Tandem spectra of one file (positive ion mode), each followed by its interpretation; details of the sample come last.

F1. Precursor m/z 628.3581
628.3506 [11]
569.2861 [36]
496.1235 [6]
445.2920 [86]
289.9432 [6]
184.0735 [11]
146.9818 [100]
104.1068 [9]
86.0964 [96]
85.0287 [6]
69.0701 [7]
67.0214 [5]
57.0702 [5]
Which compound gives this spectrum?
A weak lead: PC 22:2;O, C30H56NO9P, [M+Na]+. Estimated probability 0.56. RT 6.7 min.
Peak assignments: 569.2861 C27H47NaO9P+ (C3H9N lost); 146.9818 C2H5NaO4P+; 104.1068 C5H14NO+; 86.0964 C5H12N+; 85.0287 C4H5O2+; 69.0701 C5H9+; 57.0702 C4H9+

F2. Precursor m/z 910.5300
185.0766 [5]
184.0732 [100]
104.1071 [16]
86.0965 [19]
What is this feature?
Small ions: 104.1071 C5H14NO+, 86.0965 C5H12N+. Often a marker: 104.1071 (choline); isomers are possible. RT 6.0 min.

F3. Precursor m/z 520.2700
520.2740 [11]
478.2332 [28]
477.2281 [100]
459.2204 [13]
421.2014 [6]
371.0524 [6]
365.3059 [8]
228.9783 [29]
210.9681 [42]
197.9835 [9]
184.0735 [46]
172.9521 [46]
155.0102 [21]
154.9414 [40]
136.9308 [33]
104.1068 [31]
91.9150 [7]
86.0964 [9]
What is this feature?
Small ions: 104.1068 C5H14NO+, 86.0964 C5H12N+. Often a marker: 104.1068 (choline); isomers are possible. RT 6.8 min.

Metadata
Source: Mus musculus
Acquired on: Q Exactive
Preparation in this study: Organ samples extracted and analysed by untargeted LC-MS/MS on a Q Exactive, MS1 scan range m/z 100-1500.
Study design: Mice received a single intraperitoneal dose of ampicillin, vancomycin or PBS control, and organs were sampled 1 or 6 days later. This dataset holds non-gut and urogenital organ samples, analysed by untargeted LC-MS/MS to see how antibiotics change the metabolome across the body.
This injection: material: heart; sex: female
Study: ABX 3D Mouse Plates 22-28
